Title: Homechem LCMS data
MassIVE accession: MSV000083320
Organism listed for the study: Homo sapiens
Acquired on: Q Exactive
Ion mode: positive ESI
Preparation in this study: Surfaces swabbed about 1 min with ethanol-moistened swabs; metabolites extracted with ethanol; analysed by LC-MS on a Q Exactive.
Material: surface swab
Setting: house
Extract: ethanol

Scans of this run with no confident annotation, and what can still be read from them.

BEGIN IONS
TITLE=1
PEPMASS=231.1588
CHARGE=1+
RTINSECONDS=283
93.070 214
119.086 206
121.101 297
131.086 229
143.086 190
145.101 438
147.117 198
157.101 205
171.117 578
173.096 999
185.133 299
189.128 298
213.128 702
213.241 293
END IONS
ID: Tentative composition C12H23O4+. A better scan would help confirm this.

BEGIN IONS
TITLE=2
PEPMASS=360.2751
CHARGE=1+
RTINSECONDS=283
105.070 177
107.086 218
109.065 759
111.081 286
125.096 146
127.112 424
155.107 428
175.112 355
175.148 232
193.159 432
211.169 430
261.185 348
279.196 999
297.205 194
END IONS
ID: Formula candidates: C19H38NO5+ (100% of fragment height). If C19H38NO5+: fragment formulas: 297.205 C17H29O4+, 279.196 C17H27O3+, 261.185 C17H25O2+, 211.169 C13H23O2+, 193.159 C13H21O+, 175.148 C13H19+, 175.112 C12H15O+, 155.107 C9H15O2+, 127.112 C8H15O+, 125.096 C8H13O+, 111.081 C7H11O+, 109.065 C7H9O+, 107.086 C8H11+, 105.070 C8H9+.

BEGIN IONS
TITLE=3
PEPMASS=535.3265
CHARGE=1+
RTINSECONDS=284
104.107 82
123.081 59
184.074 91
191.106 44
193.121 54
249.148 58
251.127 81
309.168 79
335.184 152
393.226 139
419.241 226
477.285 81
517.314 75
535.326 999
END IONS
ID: Losses from the precursor: H2O to 517.314. Low-mass fragments fit 123.081 C8H11O+, 104.107 C5H14NO+. Commonly read as 104.107 (choline), though other structures fit.

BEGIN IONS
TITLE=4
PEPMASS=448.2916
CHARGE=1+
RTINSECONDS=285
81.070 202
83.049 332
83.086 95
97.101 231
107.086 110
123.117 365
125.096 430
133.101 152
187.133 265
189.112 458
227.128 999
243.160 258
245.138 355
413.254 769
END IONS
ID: Tentative composition C22H42NO8+.
Annotated peaks: m/z 413.254 C22H37O7+ (loss of H2O + NH3); m/z 245.138 C12H21O5+; m/z 243.160 C13H23O4+; m/z 227.128 C12H19O4+; m/z 189.112 C9H17O4+; m/z 187.133 C10H19O3+; m/z 133.101 C10H13+; m/z 125.096 C8H13O+; m/z 123.117 C9H15+; m/z 107.086 C8H11+; m/z 97.101 C7H13+; m/z 83.086 C6H11+; m/z 83.049 C5H7O+; m/z 81.070 C6H9+

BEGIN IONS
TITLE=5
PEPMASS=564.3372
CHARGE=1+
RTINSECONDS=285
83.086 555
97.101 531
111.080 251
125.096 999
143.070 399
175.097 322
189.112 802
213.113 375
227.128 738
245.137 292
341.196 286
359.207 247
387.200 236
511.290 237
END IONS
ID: Tentative composition C27H50NO11+.
Annotated peaks: m/z 511.290 C27H43O9+ (loss of 2 H2O + NH3); m/z 387.200 C19H31O8+; m/z 359.207 C18H31O7+; m/z 341.196 C18H29O6+; m/z 245.137 C12H21O5+; m/z 227.128 C12H19O4+; m/z 213.113 C11H17O4+; m/z 189.112 C9H17O4+; m/z 175.097 C8H15O4+; m/z 143.070 C7H11O3+; m/z 125.096 C8H13O+; m/z 111.080 C7H11O+; m/z 97.101 C7H13+; m/z 83.086 C6H11+

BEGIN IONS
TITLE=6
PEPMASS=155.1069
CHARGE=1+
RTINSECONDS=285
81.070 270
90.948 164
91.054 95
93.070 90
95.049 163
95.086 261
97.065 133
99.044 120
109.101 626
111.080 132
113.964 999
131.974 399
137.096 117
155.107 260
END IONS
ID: Ion C9H15O2+, likely [M+H]+ of C9H14O2; structure open. Confidence 0.85.
Annotated peaks: m/z 155.107 precursor; m/z 137.096 C9H13O+ (loss of H2O); m/z 111.080 C7H11O+ (loss of C2H4O); m/z 109.101 C8H13+ (loss of CH2O2); m/z 99.044 C5H7O2+ (loss of C4H8); m/z 97.065 C6H9O+ (loss of C3H6O); m/z 95.086 C7H11+ (loss of C2H4O2); m/z 95.049 C6H7O+ (loss of C3H8O); m/z 93.070 C7H9+ (loss of C2H6O2); m/z 91.054 C7H7+ (loss of C2H8O2); m/z 81.070 C6H9+ (loss of C3H6O2)

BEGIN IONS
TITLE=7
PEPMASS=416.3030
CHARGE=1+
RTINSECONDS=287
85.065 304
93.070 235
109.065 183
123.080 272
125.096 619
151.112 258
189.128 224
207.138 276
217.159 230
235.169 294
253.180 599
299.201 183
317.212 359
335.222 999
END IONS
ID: Low-mass fragments fit 151.112 C10H15O+, 125.096 C8H13O+, 123.080 C8H11O+, 109.065 C7H9O+, 93.070 C7H9+, 85.065 C5H9O+.

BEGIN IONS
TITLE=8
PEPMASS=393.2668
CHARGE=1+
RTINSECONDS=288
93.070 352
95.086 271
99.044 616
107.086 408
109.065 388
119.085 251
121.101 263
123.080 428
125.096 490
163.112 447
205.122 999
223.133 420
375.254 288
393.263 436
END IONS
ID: Tentative composition C23H37O5+. Confidence 0.79.
Annotated peaks: m/z 393.263 precursor; m/z 375.254 C23H35O4+ (loss of H2O); m/z 223.133 C13H19O3+; m/z 205.122 C13H17O2+; m/z 163.112 C11H15O+; m/z 125.096 C8H13O+; m/z 123.080 C8H11O+; m/z 121.101 C9H13+; m/z 119.085 C9H11+; m/z 109.065 C7H9O+; m/z 107.086 C8H11+; m/z 99.044 C5H7O2+; m/z 95.086 C7H11+; m/z 93.070 C7H9+

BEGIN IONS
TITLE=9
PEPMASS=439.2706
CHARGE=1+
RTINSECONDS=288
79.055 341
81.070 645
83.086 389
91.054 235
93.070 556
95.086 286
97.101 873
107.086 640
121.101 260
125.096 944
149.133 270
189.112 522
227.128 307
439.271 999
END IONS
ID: Tentative composition C24H39O7+. Confidence 0.74.
Annotated peaks: m/z 439.271 precursor; m/z 227.128 C12H19O4+; m/z 189.112 C9H17O4+; m/z 149.133 C11H17+; m/z 125.096 C8H13O+; m/z 121.101 C9H13+; m/z 107.086 C8H11+; m/z 97.101 C7H13+; m/z 95.086 C7H11+; m/z 93.070 C7H9+; m/z 91.054 C7H7+; m/z 83.086 C6H11+; m/z 81.070 C6H9+; m/z 79.055 C6H7+

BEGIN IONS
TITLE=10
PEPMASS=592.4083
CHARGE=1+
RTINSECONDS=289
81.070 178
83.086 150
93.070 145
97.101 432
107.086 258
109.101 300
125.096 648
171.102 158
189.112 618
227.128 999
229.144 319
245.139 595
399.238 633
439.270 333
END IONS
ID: Low-mass fragments fit 171.102 C9H15O3+, 125.096 C8H13O+, 109.101 C8H13+, 107.086 C8H11+, 97.101 C7H13+, 93.070 C7H9+, 83.086 C6H11+, 81.070 C6H9+.

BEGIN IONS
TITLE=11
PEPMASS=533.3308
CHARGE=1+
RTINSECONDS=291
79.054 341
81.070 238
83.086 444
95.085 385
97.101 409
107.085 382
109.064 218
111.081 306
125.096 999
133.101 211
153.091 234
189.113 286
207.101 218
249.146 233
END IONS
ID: Tentative composition C27H49O10+.
Annotated peaks: m/z 189.113 C9H17O4+; m/z 153.091 C9H13O2+; m/z 133.101 C10H13+; m/z 125.096 C8H13O+; m/z 111.081 C7H11O+; m/z 109.064 C7H9O+; m/z 107.085 C8H11+; m/z 97.101 C7H13+; m/z 95.085 C7H11+; m/z 83.086 C6H11+; m/z 81.070 C6H9+; m/z 79.054 C6H7+

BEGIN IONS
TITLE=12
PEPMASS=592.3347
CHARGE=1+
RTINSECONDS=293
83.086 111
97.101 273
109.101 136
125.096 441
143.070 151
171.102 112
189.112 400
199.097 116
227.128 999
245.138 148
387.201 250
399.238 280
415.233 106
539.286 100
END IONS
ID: Tentative composition C28H50NO12+.
Annotated peaks: m/z 539.286 C28H43O10+ (loss of 2 H2O + NH3); m/z 415.233 C21H35O8+; m/z 399.238 C21H35O7+; m/z 387.201 C19H31O8+; m/z 245.138 C12H21O5+; m/z 227.128 C12H19O4+; m/z 199.097 C10H15O4+; m/z 189.112 C9H17O4+; m/z 171.102 C9H15O3+; m/z 143.070 C7H11O3+; m/z 125.096 C8H13O+; m/z 109.101 C8H13+; m/z 97.101 C7H13+; m/z 83.086 C6H11+

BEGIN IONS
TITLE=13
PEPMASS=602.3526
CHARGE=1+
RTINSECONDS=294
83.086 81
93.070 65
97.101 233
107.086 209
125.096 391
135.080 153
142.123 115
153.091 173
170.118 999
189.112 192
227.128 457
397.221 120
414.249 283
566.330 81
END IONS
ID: Tentative composition C30H52NO11+. Confidence 0.67.
Annotated peaks: m/z 414.249 C21H36NO7+; m/z 397.221 C21H33O7+; m/z 227.128 C12H19O4+; m/z 189.112 C9H17O4+; m/z 170.118 C9H16NO2+; m/z 153.091 C9H13O2+; m/z 142.123 C8H16NO+; m/z 135.080 C9H11O+; m/z 125.096 C8H13O+; m/z 107.086 C8H11+; m/z 97.101 C7H13+; m/z 93.070 C7H9+; m/z 83.086 C6H11+

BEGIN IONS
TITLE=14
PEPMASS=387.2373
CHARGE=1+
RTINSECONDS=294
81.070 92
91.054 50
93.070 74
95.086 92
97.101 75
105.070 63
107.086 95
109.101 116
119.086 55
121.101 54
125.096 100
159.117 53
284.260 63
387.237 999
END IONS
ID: Tentative composition C20H35O7+. A better scan would help confirm this. Confidence 0.65.
Annotated peaks: m/z 387.237 precursor; m/z 159.117 C12H15+; m/z 125.096 C8H13O+; m/z 121.101 C9H13+; m/z 119.086 C9H11+; m/z 109.101 C8H13+; m/z 107.086 C8H11+; m/z 105.070 C8H9+; m/z 97.101 C7H13+; m/z 95.086 C7H11+; m/z 93.070 C7H9+; m/z 91.054 C7H7+; m/z 81.070 C6H9+

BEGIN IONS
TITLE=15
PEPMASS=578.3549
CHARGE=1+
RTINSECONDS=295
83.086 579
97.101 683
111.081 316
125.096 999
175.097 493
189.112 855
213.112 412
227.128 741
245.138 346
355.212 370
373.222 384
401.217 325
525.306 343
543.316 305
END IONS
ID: Tentative composition C28H52NO11+.
Annotated peaks: m/z 543.316 C28H47O10+ (loss of H2O + NH3); m/z 525.306 C28H45O9+ (loss of 2 H2O + NH3); m/z 401.217 C20H33O8+; m/z 373.222 C19H33O7+; m/z 355.212 C19H31O6+; m/z 245.138 C12H21O5+; m/z 227.128 C12H19O4+; m/z 213.112 C11H17O4+; m/z 189.112 C9H17O4+; m/z 175.097 C8H15O4+; m/z 125.096 C8H13O+; m/z 111.081 C7H11O+; m/z 97.101 C7H13+; m/z 83.086 C6H11+

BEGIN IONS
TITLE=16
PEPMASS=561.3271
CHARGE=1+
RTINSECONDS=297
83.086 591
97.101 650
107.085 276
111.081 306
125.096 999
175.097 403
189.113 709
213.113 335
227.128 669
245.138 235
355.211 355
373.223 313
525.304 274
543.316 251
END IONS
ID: Tentative composition C28H49O11+.
Annotated peaks: m/z 543.316 C28H47O10+ (loss of H2O); m/z 525.304 C28H45O9+ (loss of 2 H2O); m/z 373.223 C19H33O7+; m/z 355.211 C19H31O6+; m/z 245.138 C12H21O5+; m/z 227.128 C12H19O4+; m/z 213.113 C11H17O4+; m/z 189.113 C9H17O4+; m/z 175.097 C8H15O4+; m/z 125.096 C8H13O+; m/z 111.081 C7H11O+; m/z 107.085 C8H11+; m/z 97.101 C7H13+; m/z 83.086 C6H11+

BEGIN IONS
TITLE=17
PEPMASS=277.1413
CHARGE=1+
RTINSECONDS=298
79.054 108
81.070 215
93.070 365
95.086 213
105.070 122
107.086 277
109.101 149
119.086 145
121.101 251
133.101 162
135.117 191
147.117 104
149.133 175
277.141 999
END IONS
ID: Ion C14H22NaO4+, likely [M+Na]+ of C14H22O4; structure open. Confidence 0.81.
Annotated peaks: m/z 277.141 precursor; m/z 149.133 C11H17+; m/z 147.117 C11H15+; m/z 135.117 C10H15+; m/z 133.101 C10H13+; m/z 121.101 C9H13+; m/z 119.086 C9H11+; m/z 109.101 C8H13+; m/z 107.086 C8H11+; m/z 105.070 C8H9+; m/z 95.086 C7H11+; m/z 93.070 C7H9+; m/z 81.070 C6H9+; m/z 79.054 C6H7+

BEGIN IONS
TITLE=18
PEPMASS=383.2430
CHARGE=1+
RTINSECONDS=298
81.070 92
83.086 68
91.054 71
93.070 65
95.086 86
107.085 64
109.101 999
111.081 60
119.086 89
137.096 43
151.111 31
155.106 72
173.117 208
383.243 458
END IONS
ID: Tentative composition C21H35O6+. Confidence 0.73.
Annotated peaks: m/z 383.243 precursor; m/z 173.117 C9H17O3+; m/z 155.106 C9H15O2+; m/z 137.096 C9H13O+; m/z 119.086 C9H11+; m/z 111.081 C7H11O+; m/z 109.101 C8H13+; m/z 107.085 C8H11+; m/z 95.086 C7H11+; m/z 93.070 C7H9+; m/z 91.054 C7H7+; m/z 83.086 C6H11+; m/z 81.070 C6H9+

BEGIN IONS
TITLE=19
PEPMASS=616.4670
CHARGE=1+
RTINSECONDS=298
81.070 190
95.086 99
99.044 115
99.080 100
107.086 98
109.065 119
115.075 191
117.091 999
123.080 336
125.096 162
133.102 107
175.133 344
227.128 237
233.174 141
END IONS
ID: Tentatively PPG (10), CC(O)COC(C)COC(C)COC(C)COC(C)COC(C)COC(C)COC(C)COC(C)COC(C)CO (C30H62O11, [M+NH4]+). Confidence 0.67.
Structure candidates for C30H62O11 [M+NH4]+, most likely first: PPG (10), CC(O)COC(C)COC(C)COC(C)COC(C)COC(C)COC(C)COC(C)COC(C)COC(C)CO: 0.67; CC(O)COC(C)COC(C)COC(C)COC(C)COCC(C)OCC(C)OCC(C)OCC(C)OCC(C)O: 0.07; not listed: 0.26
Annotated peaks: m/z 233.174 C12H25O4+; m/z 227.128 C12H19O4+; m/z 175.133 C9H19O3+; m/z 133.102 C10H13+; m/z 125.096 C8H13O+; m/z 123.080 C8H11O+; m/z 117.091 C6H13O2+; m/z 115.075 C6H11O2+; m/z 109.065 C7H9O+; m/z 107.086 C8H11+; m/z 99.080 C6H11O+; m/z 99.044 C5H7O2+; m/z 95.086 C7H11+; m/z 81.070 C6H9+

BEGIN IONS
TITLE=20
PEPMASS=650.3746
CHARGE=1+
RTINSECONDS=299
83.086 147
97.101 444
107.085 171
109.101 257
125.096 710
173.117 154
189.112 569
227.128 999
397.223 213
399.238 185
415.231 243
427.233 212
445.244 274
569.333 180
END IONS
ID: Tentative composition C31H56NO13+.
Annotated peaks: m/z 569.333 C30H49O10+ (loss of CH7NO3); m/z 445.244 C22H37O9+; m/z 427.233 C22H35O8+; m/z 415.231 C21H35O8+; m/z 399.238 C21H35O7+; m/z 397.223 C21H33O7+; m/z 227.128 C12H19O4+; m/z 189.112 C9H17O4+; m/z 173.117 C9H17O3+; m/z 125.096 C8H13O+; m/z 109.101 C8H13+; m/z 107.085 C8H11+; m/z 97.101 C7H13+; m/z 83.086 C6H11+

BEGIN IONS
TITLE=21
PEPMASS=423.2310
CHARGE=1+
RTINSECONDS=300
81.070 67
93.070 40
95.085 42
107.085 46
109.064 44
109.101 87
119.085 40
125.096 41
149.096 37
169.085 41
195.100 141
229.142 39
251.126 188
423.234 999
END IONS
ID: Low-mass fragments fit 125.096 C8H13O+, 119.085 C9H11+, 109.101 C8H13+, 107.085 C8H11+, 95.085 C7H11+, 93.070 C7H9+, 81.070 C6H9+.

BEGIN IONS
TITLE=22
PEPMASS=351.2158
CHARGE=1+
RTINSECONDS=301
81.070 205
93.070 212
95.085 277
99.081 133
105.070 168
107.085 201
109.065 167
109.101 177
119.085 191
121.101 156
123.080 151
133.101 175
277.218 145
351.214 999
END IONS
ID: Tentative composition C18H32NaO5+. Confidence 0.58.
Annotated peaks: m/z 351.214 precursor; m/z 133.101 C10H13+; m/z 123.080 C8H11O+; m/z 121.101 C9H13+; m/z 119.085 C9H11+; m/z 109.101 C8H13+; m/z 109.065 C7H9O+; m/z 107.085 C8H11+; m/z 105.070 C8H9+; m/z 99.081 C6H11O+; m/z 95.085 C7H11+; m/z 93.070 C7H9+; m/z 81.070 C6H9+

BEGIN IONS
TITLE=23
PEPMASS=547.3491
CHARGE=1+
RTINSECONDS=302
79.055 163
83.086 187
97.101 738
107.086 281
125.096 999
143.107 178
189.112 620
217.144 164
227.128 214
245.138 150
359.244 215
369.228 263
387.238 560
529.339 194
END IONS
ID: Ion C28H51O10+, likely [M+H]+ of C28H50O10; structure open. Confidence 0.84.
Annotated peaks: m/z 529.339 C28H49O9+ (loss of H2O); m/z 387.238 C20H35O7+; m/z 369.228 C20H33O6+; m/z 359.244 C19H35O6+; m/z 245.138 C12H21O5+; m/z 227.128 C12H19O4+; m/z 217.144 C11H21O4+; m/z 189.112 C9H17O4+; m/z 143.107 C8H15O2+; m/z 125.096 C8H13O+; m/z 107.086 C8H11+; m/z 97.101 C7H13+; m/z 83.086 C6H11+; m/z 79.055 C6H7+

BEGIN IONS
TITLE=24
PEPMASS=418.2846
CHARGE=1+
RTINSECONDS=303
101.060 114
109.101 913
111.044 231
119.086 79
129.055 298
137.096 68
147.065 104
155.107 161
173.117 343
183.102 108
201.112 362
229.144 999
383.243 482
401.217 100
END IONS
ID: Low-mass fragments fit 173.117 C9H17O3+, 155.107 C9H15O2+, 137.096 C9H13O+, 129.055 C6H9O3+, 119.086 C9H11+, 111.044 C6H7O2+, 109.101 C8H13+, 101.060 C5H9O2+.

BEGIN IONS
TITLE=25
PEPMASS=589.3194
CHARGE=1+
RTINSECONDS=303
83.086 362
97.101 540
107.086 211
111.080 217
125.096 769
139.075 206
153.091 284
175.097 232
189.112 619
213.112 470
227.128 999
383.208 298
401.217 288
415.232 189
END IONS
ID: Tentative composition C29H49O12+.
Annotated peaks: m/z 415.232 C21H35O8+; m/z 401.217 C20H33O8+; m/z 383.208 C20H31O7+; m/z 227.128 C12H19O4+; m/z 213.112 C11H17O4+; m/z 189.112 C9H17O4+; m/z 175.097 C8H15O4+; m/z 153.091 C9H13O2+; m/z 139.075 C8H11O2+; m/z 125.096 C8H13O+; m/z 111.080 C7H11O+; m/z 107.086 C8H11+; m/z 97.101 C7H13+; m/z 83.086 C6H11+

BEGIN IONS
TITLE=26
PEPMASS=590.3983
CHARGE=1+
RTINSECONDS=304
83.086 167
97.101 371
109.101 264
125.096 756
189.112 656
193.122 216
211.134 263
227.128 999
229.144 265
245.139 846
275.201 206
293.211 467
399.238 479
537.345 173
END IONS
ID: Low-mass fragments fit 125.096 C8H13O+, 109.101 C8H13+, 97.101 C7H13+, 83.086 C6H11+.

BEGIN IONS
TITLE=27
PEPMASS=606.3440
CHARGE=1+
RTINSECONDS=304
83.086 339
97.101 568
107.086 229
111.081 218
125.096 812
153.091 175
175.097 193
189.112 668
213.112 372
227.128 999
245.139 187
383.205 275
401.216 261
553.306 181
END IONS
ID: Low-mass fragments fit 125.096 C8H13O+, 111.081 C7H11O+, 107.086 C8H11+, 97.101 C7H13+, 83.086 C6H11+.

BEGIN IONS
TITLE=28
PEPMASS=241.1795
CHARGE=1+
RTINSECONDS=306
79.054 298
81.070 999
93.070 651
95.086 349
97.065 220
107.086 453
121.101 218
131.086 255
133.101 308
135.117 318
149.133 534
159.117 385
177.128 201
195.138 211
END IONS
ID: Tentatively the lipid FA 12:2;O ethyl ester (C14H24O3, [M+H]+). Confidence 0.58.
Annotated peaks: m/z 195.138 C12H19O2+ (loss of C2H6O); m/z 177.128 C12H17O+ (loss of C2H8O2); m/z 159.117 C12H15+ (loss of C2H10O3); m/z 149.133 C11H17+ (loss of C3H8O3); m/z 135.117 C10H15+; m/z 131.086 C10H11+; m/z 121.101 C9H13+; m/z 107.086 C8H11+; m/z 97.065 C6H9O+; m/z 95.086 C7H11+; m/z 93.070 C7H9+; m/z 81.070 C6H9+; m/z 79.054 C6H7+

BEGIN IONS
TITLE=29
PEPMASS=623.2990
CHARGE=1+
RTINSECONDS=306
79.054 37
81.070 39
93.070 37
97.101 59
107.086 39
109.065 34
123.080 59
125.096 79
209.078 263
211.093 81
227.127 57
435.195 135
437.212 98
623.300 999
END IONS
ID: Low-mass fragments fit 123.080 C8H11O+, 109.065 C7H9O+, 107.086 C8H11+, 97.101 C7H13+, 93.070 C7H9+, 81.070 C6H9+, 79.054 C6H7+. Formula candidates: C37H44NaO7+ (89% of fragment height).
